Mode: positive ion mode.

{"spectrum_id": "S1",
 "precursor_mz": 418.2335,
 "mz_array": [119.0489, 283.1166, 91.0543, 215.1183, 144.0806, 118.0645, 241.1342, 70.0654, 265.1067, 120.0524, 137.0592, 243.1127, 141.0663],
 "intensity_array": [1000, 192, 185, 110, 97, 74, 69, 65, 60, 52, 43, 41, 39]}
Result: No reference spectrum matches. Ranked ion formulas (unconfirmed): C22H32N3O5+ (100% of fragment height). By mass alone: 144.0806 C10H10N+, 118.0645 C8H8N+, 91.0543 C7H7+, 70.0654 C4H8N+. RT = 457 s

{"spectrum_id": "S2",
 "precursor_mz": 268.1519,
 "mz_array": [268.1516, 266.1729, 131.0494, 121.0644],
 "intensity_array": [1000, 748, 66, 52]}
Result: Ion formula C12H23NNaO4+; adduct and structure open. Another ion of the same compound would help confirm this. RT = 460 s

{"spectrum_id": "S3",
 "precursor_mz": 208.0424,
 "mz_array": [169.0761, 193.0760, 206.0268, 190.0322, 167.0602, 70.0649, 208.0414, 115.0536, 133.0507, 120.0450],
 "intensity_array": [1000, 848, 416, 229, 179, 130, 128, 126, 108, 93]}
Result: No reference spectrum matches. No confident formula. Mass differences fit H2O to 190.0322. By mass alone: 115.0536 C9H7+, 70.0649 C4H8N+. RT = 468 s

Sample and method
Organism or sample type: Burkholderia
Acquired on: impact
Preparation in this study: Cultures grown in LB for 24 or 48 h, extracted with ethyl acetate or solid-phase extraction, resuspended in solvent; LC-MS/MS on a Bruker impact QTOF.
This injection: strain: Burkholderia cenocepacia K56-2; medium: LB; extract: ethyl acetate; time: 48 h
Project: Burkholderia trimethoprim LB
Keywords: Burkholderia, Trimethoprim
